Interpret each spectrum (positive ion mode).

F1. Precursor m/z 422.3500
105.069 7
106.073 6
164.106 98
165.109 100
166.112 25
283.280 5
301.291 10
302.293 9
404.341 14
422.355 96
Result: Mass differences fit H2O to 404.341. Low-mass fragments fit 105.069 C8H9+. Elutes at 1937 s.

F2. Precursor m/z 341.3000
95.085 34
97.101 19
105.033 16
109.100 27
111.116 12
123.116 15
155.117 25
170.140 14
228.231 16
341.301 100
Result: Low-mass fragments fit 123.116 C9H15+, 111.116 C8H15+, 109.100 C8H13+, 97.101 C7H13+, 95.085 C7H11+. Elutes at 1942 s.

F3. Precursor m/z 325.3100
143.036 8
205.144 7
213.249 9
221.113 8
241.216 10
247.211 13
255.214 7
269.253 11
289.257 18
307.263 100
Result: Composition C21H41O2+; not identified further. A better scan would help confirm this. Some main peaks are unassigned, so the spectrum may be mixed. Elutes at 1949 s.

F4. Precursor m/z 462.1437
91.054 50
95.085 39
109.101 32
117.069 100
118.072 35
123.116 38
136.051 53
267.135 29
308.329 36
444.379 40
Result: Low-mass fragments fit 123.116 C9H15+, 117.069 C9H9+, 109.101 C8H13+, 95.085 C7H11+, 91.054 C7H7+. Often a marker: 91.054 (benzyl or tropylium); isomers are possible. Elutes at 1951 s.

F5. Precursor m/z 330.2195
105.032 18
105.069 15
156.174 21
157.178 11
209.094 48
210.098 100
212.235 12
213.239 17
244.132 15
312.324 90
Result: Low-mass fragments fit 156.174 C10H22N+, 105.069 C8H9+. Elutes at 1955 s.

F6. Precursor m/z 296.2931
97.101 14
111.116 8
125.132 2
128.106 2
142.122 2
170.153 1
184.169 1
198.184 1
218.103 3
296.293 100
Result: C19H38NO+; most likely C19H37NO as [M+H]+. No structure assigned. Confidence 0.95. Elutes at 1970 s.
Peaks: m/z 97.101 C7H13+; m/z 111.116 C8H15+; m/z 125.132 C9H17+; m/z 128.106 C7H14NO+; m/z 142.122 C8H16NO+; m/z 170.153 C10H20NO+; m/z 184.169 C11H22NO+; m/z 198.184 C12H24NO+ loss of C7H14; m/z 296.293 C19H38NO+ precursor

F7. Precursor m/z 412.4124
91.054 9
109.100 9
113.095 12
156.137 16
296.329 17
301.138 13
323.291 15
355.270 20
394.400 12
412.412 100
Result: Tentative composition C26H54NO2+. Confidence 0.86. Elutes at 1976 s.
Peaks: m/z 91.054 C7H7+; m/z 109.100 C8H13+; m/z 113.095 C7H13O+; m/z 156.137 C9H18NO+; m/z 296.329 C20H42N+; m/z 394.400 C26H52NO+ loss of H2O; m/z 412.412 C26H54NO2+ precursor

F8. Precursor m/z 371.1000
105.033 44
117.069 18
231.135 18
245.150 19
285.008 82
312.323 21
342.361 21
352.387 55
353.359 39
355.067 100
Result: Low-mass fragments fit 117.069 C9H9+. Elutes at 1977 s.

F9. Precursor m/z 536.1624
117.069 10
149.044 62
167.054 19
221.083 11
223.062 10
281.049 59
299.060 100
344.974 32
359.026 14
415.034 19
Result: Low-mass fragments fit 117.069 C9H9+. Elutes at 1983 s.

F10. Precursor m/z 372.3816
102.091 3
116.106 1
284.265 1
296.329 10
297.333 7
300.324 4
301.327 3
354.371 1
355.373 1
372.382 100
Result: Tentative composition C23H50NO2+. Confidence 0.66. Elutes at 1991 s.
Peaks: m/z 102.091 C5H12NO+; m/z 116.106 C6H14NO+; m/z 296.329 C20H42N+ loss of C3H8O2; m/z 300.324 C19H42NO+ loss of C4H8O; m/z 354.371 C23H48NO+ loss of H2O; m/z 372.382 C23H50NO2+ precursor

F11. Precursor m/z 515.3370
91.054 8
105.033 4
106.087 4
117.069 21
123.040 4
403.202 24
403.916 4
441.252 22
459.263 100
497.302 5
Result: Low-mass fragments fit 117.069 C9H9+, 91.054 C7H7+. Elutes at 1995 s.

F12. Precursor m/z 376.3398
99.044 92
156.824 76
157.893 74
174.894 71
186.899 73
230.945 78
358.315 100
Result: Tentative composition C21H46NO4+. A better scan would help confirm this. Elutes at 2000 s.

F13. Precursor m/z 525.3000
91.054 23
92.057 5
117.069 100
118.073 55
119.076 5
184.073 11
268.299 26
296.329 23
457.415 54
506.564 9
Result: Low-mass fragments fit 117.069 C9H9+, 91.054 C7H7+. Often a marker: 91.054 (benzyl or tropylium); isomers are possible. Elutes at 2002 s.

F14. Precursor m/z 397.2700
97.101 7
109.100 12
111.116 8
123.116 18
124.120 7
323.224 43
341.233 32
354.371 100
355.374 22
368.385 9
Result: Low-mass fragments fit 123.116 C9H15+, 111.116 C8H15+, 109.100 C8H13+, 97.101 C7H13+. Elutes at 2014 s.

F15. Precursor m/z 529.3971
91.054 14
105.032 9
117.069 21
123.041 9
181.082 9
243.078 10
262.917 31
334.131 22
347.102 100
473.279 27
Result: Composition C32H53N2O4+; not identified further. Another ion of the same compound would help confirm this. Elutes at 2028 s.

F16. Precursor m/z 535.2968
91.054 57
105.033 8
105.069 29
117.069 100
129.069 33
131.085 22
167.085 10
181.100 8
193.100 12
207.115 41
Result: Low-mass fragments fit 131.085 C10H11+, 129.069 C10H9+, 117.069 C9H9+, 105.069 C8H9+, 91.054 C7H7+. Often a marker: 91.054 (benzyl or tropylium); isomers are possible. Candidate ion formulas, none certain: C40H39O+, score 0.37; C28H43N2O8+, score 0.11. Elutes at 2036 s.

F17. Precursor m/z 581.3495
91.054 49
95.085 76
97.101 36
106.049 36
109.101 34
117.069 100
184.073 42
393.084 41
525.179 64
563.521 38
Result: Low-mass fragments fit 117.069 C9H9+, 109.101 C8H13+, 106.049 C3H8NO3+, 97.101 C7H13+, 95.085 C7H11+, 91.054 C7H7+. Often a marker: 91.054 (benzyl or tropylium); isomers are possible. Elutes at 2052 s.

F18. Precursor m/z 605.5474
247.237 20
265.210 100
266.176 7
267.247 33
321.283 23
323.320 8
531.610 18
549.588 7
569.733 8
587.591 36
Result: Tentative composition C39H73O4+. Elutes at 2054 s.

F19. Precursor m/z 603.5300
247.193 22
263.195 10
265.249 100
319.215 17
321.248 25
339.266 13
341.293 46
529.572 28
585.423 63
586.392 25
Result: Composition C39H71O4+; not identified further. A better scan would help confirm this. Elutes at 2055 s.

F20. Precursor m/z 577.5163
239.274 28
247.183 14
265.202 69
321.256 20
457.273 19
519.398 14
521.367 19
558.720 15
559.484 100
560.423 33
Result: Composition C37H69O4+; not identified further. A better scan would help confirm this. Elutes at 2057 s.

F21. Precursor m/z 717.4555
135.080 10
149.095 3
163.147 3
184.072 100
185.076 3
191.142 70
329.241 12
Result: Low-mass fragments fit 135.080 C9H11O+. Candidate ion formulas, none certain: C40H66N2O7P+, score 0.34. Elutes at 2059 s.

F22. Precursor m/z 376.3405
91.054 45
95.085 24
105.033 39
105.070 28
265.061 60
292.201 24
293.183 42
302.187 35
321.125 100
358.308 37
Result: Low-mass fragments fit 95.085 C7H11+, 91.054 C7H7+. Often a marker: 91.054 (benzyl or tropylium); isomers are possible. Elutes at 2066 s.

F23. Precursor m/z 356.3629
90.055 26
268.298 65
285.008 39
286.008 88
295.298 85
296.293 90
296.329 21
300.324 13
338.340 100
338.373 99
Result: Low-mass fragments fit 90.055 C3H8NO2+. Elutes at 2070 s.

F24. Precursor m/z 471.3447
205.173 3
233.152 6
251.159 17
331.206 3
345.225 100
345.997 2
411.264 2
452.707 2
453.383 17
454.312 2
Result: Composition C30H47O4+; not identified further. A better scan would help confirm this. Some main peaks are unassigned, so the spectrum may be mixed. Elutes at 2072 s.

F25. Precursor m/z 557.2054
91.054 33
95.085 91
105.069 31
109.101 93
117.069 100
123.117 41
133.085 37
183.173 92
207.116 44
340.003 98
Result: Low-mass fragments fit 123.117 C9H15+, 117.069 C9H9+, 109.101 C8H13+, 105.069 C8H9+, 95.085 C7H11+, 91.054 C7H7+. Often a marker: 91.054 (benzyl or tropylium); isomers are possible. Elutes at 2081 s.

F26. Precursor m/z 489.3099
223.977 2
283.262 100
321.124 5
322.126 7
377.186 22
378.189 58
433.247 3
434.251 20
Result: Composition C29H46O4P+; not identified further. A better scan would help confirm this. Elutes at 2083 s.

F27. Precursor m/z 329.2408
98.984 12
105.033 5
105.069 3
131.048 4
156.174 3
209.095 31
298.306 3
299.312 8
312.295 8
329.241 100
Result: Low-mass fragments fit 156.174 C10H22N+, 105.069 C8H9+. Elutes at 2084 s.

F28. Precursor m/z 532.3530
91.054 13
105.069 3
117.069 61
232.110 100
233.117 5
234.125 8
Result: Candidate ion formulas, none certain: C31H51NO4P+, score 0.66; C38H46NO+, score 0.26. If right, neutral C31H50NO4P, [M+H]+. Assuming C31H51NO4P+: assigned ions: 234.125 C17H16N+, 232.110 C17H14N+, 117.069 C9H9+, 91.054 C7H7+. Elutes at 2085 s.

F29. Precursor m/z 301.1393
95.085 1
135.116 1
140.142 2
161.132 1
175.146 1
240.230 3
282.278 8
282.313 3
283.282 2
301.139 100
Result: Low-mass fragments fit 161.132 C12H17+, 140.142 C9H18N+, 135.116 C10H15+, 95.085 C7H11+. Elutes at 2096 s.

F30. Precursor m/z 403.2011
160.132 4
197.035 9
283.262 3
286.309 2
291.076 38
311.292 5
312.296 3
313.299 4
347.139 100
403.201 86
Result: Tentative composition C23H32O4P+. Confidence 0.60. Elutes at 2098 s.
Peaks: m/z 197.035 C9H10O3P+; m/z 291.076 C15H16O4P+; m/z 347.139 C19H24O4P+ loss of C4H8; m/z 403.201 C23H32O4P+ precursor
Possible structures for C23H31O4P [M+H]+ (probability): Cc1cc2c(c(C(C)(C)C)c1)OP(=O)(O)Oc1c(cc(C)cc1C(C)(C)C)C2: 29%; none of these: 71%

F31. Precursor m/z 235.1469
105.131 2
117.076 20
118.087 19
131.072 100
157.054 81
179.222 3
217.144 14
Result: Composition C18H19+; not identified further. A better scan would help confirm this. Some main peaks are unassigned, so the spectrum may be mixed. Elutes at 2115 s.

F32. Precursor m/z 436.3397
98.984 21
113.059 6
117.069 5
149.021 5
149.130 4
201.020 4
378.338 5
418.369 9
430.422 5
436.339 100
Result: Composition C26H46NO4+; not identified further. A better scan would help confirm this. Elutes at 2115 s.

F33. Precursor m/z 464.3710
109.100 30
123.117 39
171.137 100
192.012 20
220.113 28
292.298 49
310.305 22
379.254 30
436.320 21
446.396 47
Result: Tentative composition C28H50NO4+. Confidence 0.87. Elutes at 2125 s.
Peaks: m/z 109.100 C8H13+; m/z 123.117 C9H15+; m/z 171.137 C10H19O2+; m/z 292.298 C20H38N+

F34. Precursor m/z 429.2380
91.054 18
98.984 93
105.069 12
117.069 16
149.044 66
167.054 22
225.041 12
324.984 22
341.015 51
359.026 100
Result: Likely siloxane background ion. Confidence 0.95. Elutes at 2128 s.

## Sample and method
Species: Homo sapiens
Acquired on: LTQ Orbitrap Velos
Material: primary human airway epithelial cells
Treatment: icMERS-CoV infection
Method: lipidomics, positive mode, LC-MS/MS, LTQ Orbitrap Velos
Extract: MPLEx chloroform/methanol, lipid phase
Time: 48 h
Dataset: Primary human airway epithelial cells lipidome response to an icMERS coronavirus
